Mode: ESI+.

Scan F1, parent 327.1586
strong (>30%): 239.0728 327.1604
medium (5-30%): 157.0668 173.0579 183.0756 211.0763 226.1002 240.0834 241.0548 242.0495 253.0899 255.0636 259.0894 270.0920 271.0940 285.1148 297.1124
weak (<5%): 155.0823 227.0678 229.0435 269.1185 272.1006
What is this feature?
Ion formula C20H23O4+; adduct and structure open. A better scan would help confirm this. Retention 10.2 min.

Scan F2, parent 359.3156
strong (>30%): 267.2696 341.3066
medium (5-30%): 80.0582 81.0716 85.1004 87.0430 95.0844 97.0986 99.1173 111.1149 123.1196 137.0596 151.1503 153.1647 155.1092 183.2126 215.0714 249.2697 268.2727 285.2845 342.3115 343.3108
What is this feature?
Ion formula C21H43O4+; adduct and structure open. Retention 10.3 min.

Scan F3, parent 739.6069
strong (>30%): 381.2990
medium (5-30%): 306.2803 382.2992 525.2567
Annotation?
Ion formula probably C42H84NaO8+. A better scan would help confirm this. (p = 0.86). Retention 10.3 min.

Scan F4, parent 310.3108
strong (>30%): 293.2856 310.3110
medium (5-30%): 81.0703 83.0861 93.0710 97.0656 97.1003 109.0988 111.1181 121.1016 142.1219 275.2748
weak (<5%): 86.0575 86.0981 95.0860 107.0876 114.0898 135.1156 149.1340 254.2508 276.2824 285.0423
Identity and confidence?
Ion formula C20H40NO+; adduct and structure open. A better scan would help confirm this. Retention 10.3 min.

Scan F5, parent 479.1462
strong (>30%): 251.0695 [C16H11O3+]
medium (5-30%): 95.0838 119.0867 181.0842 [C8H14NaO3+] 184.8913 249.1137 249.9288 252.0920 269.0881 280.1304 285.1115 [C17H17O4+] 287.1323 293.1352 304.9659 311.3200 333.0343 347.1675 353.3121 427.2141 474.6655 476.2209
weak (<5%): 245.1295
What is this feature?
Ion formula C28H24NaO6+; adduct and structure open. A better scan would help confirm this. (p = 0.97). Retention 10.4 min.

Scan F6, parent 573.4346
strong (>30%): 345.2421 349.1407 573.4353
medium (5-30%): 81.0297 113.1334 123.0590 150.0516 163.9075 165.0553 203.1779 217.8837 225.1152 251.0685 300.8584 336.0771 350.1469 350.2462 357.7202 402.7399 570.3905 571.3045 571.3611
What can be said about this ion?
Ion formula probably C30H62NaO8+. This ion alone may not settle the call. Much of the strong signal is not assigned to this ion. Retention 10.5 min.

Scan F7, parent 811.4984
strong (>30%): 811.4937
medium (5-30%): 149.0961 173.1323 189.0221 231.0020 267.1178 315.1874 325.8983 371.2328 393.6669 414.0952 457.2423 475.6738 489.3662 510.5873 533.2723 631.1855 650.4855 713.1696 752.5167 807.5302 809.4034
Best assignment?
Ion formula probably C45H72NaO11+. A better scan would help confirm this. Retention 10.5 min.

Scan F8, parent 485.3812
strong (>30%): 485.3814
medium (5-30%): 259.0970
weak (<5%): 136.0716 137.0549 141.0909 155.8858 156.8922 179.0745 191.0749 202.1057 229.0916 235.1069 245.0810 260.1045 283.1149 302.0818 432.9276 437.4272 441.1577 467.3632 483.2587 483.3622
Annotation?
Ion formula probably C26H54NaO6+. This ion alone may not settle the call. Retention 10.5 min.

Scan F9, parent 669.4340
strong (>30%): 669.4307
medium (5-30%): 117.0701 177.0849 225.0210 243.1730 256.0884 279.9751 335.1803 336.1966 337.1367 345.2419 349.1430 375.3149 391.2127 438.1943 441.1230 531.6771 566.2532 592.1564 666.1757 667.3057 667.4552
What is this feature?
By mass alone: 117.0701 C9H9+. Retention 10.6 min.

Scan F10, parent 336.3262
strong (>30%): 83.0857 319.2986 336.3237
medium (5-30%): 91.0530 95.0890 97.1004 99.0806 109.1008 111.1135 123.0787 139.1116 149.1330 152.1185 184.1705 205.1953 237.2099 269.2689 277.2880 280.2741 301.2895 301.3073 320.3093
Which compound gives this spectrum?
Neutral losses: NH3 to 319.2986, H2O + NH3 to 301.2895. Formula candidates: C22H42NO+ 0.91. Top candidate: [M+H]+ of C22H41NO. Under C22H42NO+: main product ions: 319.2986 C22H39O+, 301.2895 C22H37+, 277.2880 C20H37+, 205.1953 C15H25+, 149.1330 C11H17+, 139.1116 C9H15O+, 109.1008 C8H13+, 99.0806 C6H11O+, 97.1004 C7H13+, 83.0857 C6H11+. Retention 10.6 min.

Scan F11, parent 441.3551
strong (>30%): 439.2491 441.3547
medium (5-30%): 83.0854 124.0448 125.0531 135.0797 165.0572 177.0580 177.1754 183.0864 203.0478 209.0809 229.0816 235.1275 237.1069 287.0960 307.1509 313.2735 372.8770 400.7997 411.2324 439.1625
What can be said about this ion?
Ion formula probably C24H50NaO5+. This ion alone may not settle the call. Retention 10.6 min.

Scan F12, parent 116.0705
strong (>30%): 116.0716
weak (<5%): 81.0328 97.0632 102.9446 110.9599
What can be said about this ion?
Ion formula probably C5H10NO2+. Retention 10.6 min.

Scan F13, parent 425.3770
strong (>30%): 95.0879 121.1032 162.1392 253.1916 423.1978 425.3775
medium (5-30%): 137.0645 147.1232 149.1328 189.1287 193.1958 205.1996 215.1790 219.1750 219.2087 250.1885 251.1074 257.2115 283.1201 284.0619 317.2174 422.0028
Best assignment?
Ion formula probably C30H49O+. Much of the strong signal is not assigned to this ion. Retention 10.6 min.

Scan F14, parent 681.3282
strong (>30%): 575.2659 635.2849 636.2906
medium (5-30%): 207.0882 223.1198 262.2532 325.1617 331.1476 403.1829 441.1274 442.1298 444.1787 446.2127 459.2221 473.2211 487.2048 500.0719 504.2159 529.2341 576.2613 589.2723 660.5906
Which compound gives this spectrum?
Neutral losses: C2H6O to 635.2849. Retention 10.7 min.

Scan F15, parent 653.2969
strong (>30%): 653.2949 [C37H41N4O7+ precursor]
medium (5-30%): 328.1921 [C23H24N2+•] 405.2000 [C21H29N2O6+] 407.2213 421.2298 423.2383 438.6783 451.2171 [C21H31N4O7+] 465.2213 [C35H29O+] 466.2298 [C35H30O+•] 504.2506 522.2897 [C34H38N2O3+•] 549.2861 551.2702 565.2828 [C34H37N4O4+ (loss of C3H4O3)] 566.2907 [C36H40NO5+ (loss of CHN3O2)] 567.2980 [C34H39N4O4+ (loss of C3H2O3)] 575.2745 [C33H39N2O7+ (loss of C4H2N2)] 576.2541 596.1709 635.2932 651.3380
Identity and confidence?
Likely formula C37H40N4O7 ([M+H]+, ion C37H41N4O7+). A better scan would help confirm this. (p = 0.71). Retention 10.7 min.
Possible structures for C37H40N4O7 [M+H]+ (probability): Haplophytine, COc1c(C23CCN(C)C4(CCC(=O)N4c4c(O)cccc42)C3=O)cc2c(c1OC)N(C)C1C=CC34CCCN5CCC21C53OC(=O)C4: 0.15 | COc1c(C23CCN(C)C45CCC(=O)N(c6c(O)cccc62)C34O5)cc2c(c1OC)N(C)C1C=CC34CCCN5CCC21C53OC(=O)C4: 0.05 | other: 0.80

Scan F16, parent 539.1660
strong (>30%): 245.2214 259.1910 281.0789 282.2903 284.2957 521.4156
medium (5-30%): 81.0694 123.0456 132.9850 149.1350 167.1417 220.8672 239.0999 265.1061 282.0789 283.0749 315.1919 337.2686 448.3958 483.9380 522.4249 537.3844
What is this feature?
Ion formula C30H28NaO8+; adduct and structure open. A better scan would help confirm this. Much of the strong signal is not assigned to this ion. Retention 10.8 min.

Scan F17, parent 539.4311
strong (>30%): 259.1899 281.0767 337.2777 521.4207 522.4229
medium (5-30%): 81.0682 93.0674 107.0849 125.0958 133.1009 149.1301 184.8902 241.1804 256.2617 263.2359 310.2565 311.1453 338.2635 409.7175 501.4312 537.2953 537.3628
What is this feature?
Ion formula probably C32H59O6+. Retention 10.8 min.

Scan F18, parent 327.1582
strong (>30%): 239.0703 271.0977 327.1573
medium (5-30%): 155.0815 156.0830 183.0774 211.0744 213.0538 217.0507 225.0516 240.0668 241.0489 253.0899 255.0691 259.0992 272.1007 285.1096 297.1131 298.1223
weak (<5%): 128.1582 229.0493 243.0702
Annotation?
Ion formula C20H23O4+; adduct and structure open. A better scan would help confirm this. Retention 10.8 min.

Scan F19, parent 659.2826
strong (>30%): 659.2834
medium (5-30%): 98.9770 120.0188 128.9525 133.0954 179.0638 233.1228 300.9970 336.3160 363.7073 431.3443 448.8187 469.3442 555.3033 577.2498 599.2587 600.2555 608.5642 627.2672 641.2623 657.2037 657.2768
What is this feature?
Ion formula probably C36H44NaO10+. A better scan would help confirm this. Retention 10.8 min.

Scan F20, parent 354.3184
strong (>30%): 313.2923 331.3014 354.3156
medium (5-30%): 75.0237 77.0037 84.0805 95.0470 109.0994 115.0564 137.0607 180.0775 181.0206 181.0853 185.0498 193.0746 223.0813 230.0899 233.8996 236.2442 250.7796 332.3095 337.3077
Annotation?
By mass alone: 84.0805 C5H10N+. Retention 10.9 min.

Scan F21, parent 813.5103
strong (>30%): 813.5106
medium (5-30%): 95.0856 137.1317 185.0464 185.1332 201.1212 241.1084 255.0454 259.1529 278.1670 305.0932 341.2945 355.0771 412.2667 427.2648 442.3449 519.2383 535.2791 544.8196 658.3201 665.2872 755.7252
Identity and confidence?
Ion formula probably C45H74NaO11+. A better scan would help confirm this. Retention 10.9 min.

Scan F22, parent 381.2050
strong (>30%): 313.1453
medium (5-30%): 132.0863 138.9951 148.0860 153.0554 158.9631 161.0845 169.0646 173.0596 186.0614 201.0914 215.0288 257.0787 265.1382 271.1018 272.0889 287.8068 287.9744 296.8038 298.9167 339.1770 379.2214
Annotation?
Ion formula probably C22H30NaO4+. A better scan would help confirm this. Retention 10.9 min.

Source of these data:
Source: Citrus sinensis
Mass spectrometer: maXis 4G
Preparation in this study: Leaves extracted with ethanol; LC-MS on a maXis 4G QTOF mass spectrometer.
Material: leaf
Method: maXis 4G LC-MS
Extract: ethanol
Dataset: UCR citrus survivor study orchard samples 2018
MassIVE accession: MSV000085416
